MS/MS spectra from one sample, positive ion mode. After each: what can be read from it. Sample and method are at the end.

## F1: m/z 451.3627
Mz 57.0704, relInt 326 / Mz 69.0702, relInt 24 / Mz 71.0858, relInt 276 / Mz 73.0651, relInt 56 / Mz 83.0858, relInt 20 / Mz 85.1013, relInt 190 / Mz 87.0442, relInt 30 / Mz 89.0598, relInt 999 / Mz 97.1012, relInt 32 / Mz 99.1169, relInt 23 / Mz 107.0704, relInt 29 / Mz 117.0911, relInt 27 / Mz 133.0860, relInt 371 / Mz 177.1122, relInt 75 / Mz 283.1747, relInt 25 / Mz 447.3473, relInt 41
Tentatively Hexaethylene glycol monododecyl ether, CCCCCCCCCCCCOCCOCCOCCOCCOCCOCCO or a related isomer (C24H50O7, [M+H]+). RT 4.9 min.
Chance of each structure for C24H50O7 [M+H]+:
- Hexaethylene glycol monododecyl ether, CCCCCCCCCCCCOCCOCCOCCOCCOCCOCCO: 0.56
- not listed: 0.44
Peak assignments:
- 85.1013 = C6H13+
- 73.0651 = C4H9O+
- 71.0858 = C5H11+
- 57.0704 = C4H9+

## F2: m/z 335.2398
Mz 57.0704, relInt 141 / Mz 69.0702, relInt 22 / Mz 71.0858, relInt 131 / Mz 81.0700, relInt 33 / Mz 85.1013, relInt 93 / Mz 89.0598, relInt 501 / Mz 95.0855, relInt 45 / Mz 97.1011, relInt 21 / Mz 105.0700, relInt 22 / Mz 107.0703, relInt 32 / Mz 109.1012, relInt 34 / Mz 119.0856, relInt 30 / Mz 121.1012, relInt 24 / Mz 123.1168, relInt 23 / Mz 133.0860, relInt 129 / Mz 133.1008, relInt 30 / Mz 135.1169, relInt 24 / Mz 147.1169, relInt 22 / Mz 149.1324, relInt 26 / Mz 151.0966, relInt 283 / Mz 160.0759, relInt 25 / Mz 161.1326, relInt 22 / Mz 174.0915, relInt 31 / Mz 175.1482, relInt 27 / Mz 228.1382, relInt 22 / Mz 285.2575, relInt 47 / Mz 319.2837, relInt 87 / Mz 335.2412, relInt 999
Low-mass fragments fit 149.1324 C11H17+, 133.1008 C10H13+, 119.0856 C9H11+, 109.1012 C8H13+, 107.0703 C4H11O3+, 95.0855 C7H11+, 89.0598 C4H9O2+, 85.1013 C6H13+, 81.0700 C6H9+, 71.0858 C5H11+, 57.0704 C4H9+. Often a marker: 89.0598 (polyethylene glycol unit); isomers are possible. RT 4.9 min.

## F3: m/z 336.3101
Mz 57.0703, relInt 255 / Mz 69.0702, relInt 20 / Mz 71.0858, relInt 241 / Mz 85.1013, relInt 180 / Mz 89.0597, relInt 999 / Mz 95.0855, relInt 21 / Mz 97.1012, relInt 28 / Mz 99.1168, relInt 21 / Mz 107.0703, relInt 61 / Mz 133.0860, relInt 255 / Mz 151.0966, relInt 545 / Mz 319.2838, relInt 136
Likely Triethylene Glycol Monododecyl Ether, CCCCCCCCCCCCOCCOCCOCCO or a close isomer (C18H38O4, [M+NH4]+). Likely class: Organooxygen compounds. RT 5.0 min.
Chance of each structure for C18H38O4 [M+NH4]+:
- Triethylene Glycol Monododecyl Ether, CCCCCCCCCCCCOCCOCCOCCO: 0.79
- 2-[2-[2-(10-methylundecoxy)ethoxy]ethoxy]ethanol, CC(C)CCCCCCCCCOCCOCCOCCO: 0.03
- not listed: 0.18
Peak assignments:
- 319.2838 = C18H39O4+
- 151.0966 = C6H15O4+
- 107.0703 = C4H11O3+
- 85.1013 = C6H13+
- 71.0858 = C5H11+
- 57.0703 = C4H9+

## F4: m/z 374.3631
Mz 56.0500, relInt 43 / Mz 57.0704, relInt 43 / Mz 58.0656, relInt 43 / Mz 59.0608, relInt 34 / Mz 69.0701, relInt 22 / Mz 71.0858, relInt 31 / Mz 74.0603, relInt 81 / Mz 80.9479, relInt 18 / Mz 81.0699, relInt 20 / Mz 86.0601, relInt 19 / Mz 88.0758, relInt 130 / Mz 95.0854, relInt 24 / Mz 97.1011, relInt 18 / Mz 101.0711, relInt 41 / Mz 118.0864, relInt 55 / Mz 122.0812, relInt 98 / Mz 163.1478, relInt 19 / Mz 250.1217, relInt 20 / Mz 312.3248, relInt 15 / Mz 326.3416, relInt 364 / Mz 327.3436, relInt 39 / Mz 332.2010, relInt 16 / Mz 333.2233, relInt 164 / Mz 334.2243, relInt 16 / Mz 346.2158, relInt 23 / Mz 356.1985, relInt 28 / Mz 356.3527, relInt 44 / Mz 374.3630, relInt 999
Tentatively N,N-bis(2-hydroxyethyl)octadecan-1-amine oxide, CCCCCCCCCCCCCCCCCC[N+]([O-])(CCO)CCO or a related isomer (C22H47NO3, [M+H]+). Likely class: Organonitrogen compounds. RT 5.0 min.
Chance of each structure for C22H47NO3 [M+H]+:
- N,N-bis(2-hydroxyethyl)octadecan-1-amine oxide, CCCCCCCCCCCCCCCCCC[N+]([O-])(CCO)CCO: 0.56
- not listed: 0.44
Peak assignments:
- 374.3630 = C22H48NO3+ precursor
- 356.3527 = C22H46NO2+
- 326.3416 = C21H44NO+
- 312.3248 = C20H42NO+
- 163.1478 = C12H19+
- 122.0812 = C4H12NO3+
- 118.0864 = C5H12NO2+
- 97.1011 = C7H13+
- 95.0854 = C7H11+
- 88.0758 = C4H10NO+
- 86.0601 = C4H8NO+
- 81.0699 = C6H9+
- 74.0603 = C3H8NO+
- 71.0858 = C5H11+
- 69.0701 = C5H9+
- 58.0656 = C3H8N+
- 57.0704 = C4H9+
- 56.0500 = C3H6N+

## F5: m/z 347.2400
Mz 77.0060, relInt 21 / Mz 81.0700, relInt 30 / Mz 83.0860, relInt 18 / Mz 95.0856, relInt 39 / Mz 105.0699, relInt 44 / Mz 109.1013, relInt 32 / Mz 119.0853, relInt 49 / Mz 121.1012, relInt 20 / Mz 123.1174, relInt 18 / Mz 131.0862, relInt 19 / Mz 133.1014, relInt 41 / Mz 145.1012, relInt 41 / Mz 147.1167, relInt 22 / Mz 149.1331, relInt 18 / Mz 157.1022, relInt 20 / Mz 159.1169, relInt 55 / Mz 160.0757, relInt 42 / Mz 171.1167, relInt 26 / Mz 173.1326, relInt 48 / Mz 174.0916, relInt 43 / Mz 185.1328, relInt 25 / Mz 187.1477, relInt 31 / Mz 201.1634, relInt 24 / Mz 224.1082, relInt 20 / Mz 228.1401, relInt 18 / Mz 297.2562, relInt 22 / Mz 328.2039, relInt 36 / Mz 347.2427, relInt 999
Low-mass fragments fit 173.1326 C13H17+, 171.1167 C13H15+, 159.1169 C12H15+, 157.1022 C12H13+, 149.1331 C11H17+, 147.1167 C11H15+, 145.1012 C11H13+, 133.1014 C10H13+, 131.0862 C10H11+, 123.1174 C9H15+, 121.1012 C9H13+, 119.0853 C9H11+, 109.1013 C8H13+, 105.0699 C8H9+, 95.0856 C7H11+, 83.0860 C6H11+, 81.0700 C6H9+. Candidate ion formulas, none certain: C22H35OS+ (score 0.18, explains 80%). RT 4.9 min.

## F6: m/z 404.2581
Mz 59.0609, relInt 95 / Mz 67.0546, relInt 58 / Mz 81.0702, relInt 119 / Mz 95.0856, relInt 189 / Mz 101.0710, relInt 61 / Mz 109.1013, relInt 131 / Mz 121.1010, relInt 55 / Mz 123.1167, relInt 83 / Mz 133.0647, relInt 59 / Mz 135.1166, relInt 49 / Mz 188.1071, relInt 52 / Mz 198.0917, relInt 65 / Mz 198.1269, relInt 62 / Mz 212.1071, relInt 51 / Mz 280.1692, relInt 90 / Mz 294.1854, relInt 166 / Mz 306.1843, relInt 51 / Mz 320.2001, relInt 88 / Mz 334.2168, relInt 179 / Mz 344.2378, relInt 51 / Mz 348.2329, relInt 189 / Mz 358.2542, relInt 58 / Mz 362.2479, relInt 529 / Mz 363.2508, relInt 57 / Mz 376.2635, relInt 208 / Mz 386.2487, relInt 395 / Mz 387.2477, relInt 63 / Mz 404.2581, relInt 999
Ion formula probably C21H39ClNO4+. This scan alone may not settle the call. RT 4.9 min.
Peak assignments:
- 404.2581 = C21H39ClNO4+ precursor
- 376.2635 = C20H39ClNO3+
- 362.2479 = C19H37ClNO3+
- 320.2001 = C16H31ClNO3+
- 306.1843 = C15H29ClNO3+
- 280.1692 = C13H27ClNO3+
- 198.1269 = C14H16N+
- 188.1071 = C12H14NO+
- 135.1166 = C10H15+
- 133.0647 = C9H9O+
- 123.1167 = C9H15+
- 121.1010 = C9H13+
- 109.1013 = C8H13+
- 95.0856 = C7H11+
- 81.0702 = C6H9+
- 67.0546 = C5H7+

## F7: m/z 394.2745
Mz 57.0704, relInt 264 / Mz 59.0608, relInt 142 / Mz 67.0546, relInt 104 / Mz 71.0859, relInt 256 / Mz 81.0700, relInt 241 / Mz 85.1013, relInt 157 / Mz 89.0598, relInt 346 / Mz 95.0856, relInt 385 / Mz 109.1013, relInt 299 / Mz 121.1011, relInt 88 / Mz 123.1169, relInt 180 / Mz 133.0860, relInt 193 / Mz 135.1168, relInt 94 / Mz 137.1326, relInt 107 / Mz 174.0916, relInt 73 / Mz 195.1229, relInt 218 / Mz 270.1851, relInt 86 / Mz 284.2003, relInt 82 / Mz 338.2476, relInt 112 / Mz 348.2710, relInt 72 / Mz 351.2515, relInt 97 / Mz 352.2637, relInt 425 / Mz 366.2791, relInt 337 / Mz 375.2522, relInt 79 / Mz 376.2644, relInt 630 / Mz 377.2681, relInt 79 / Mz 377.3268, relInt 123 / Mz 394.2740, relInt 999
Ion formula probably C26H36NO2+. RT 4.9 min.
Peak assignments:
- 394.2740 = C26H36NO2+ precursor
- 376.2644 = C26H34NO+
- 366.2791 = C25H36NO+
- 352.2637 = C24H34NO+
- 338.2476 = C23H32NO+
- 284.2003 = C19H26NO+
- 270.1851 = C18H24NO+
- 174.0916 = C11H12NO+
- 137.1326 = C10H17+
- 135.1168 = C10H15+
- 123.1169 = C9H15+
- 121.1011 = C9H13+
- 109.1013 = C8H13+
- 95.0856 = C7H11+
- 85.1013 = C6H13+
- 81.0700 = C6H9+
- 71.0859 = C5H11+
- 67.0546 = C5H7+
- 57.0704 = C4H9+

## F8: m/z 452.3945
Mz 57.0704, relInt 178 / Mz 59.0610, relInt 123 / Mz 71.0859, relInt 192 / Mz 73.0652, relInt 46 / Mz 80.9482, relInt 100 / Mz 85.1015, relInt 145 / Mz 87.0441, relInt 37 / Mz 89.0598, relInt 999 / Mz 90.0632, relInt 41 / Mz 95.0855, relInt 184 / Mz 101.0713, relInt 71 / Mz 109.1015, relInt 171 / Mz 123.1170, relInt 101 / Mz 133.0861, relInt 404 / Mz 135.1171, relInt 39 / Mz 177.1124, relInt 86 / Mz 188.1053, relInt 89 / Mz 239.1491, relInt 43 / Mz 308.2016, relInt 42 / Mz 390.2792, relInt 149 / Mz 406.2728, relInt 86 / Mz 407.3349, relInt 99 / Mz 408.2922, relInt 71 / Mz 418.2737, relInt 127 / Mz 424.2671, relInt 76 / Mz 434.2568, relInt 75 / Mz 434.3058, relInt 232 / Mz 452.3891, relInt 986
Low-mass fragments fit 133.0861 C6H13O3+, 123.1170 C9H15+, 109.1015 C8H13+, 101.0713 C4H9N2O+, 95.0855 C7H11+, 89.0598 C4H9O2+, 85.1015 C6H13+, 71.0859 C5H11+, 59.0610 C2H7N2+, 57.0704 C4H9+. Often a marker: 133.0861 (polyethylene glycol unit), 89.0598 (polyethylene glycol unit); isomers are possible. RT 5.0 min.

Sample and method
Source given for the study: environmental samples
MS platform: Q Exactive
Preparation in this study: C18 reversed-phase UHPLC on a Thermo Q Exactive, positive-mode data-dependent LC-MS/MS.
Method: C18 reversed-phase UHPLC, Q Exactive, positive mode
Dataset: EMP 500 Metabolomics
Repository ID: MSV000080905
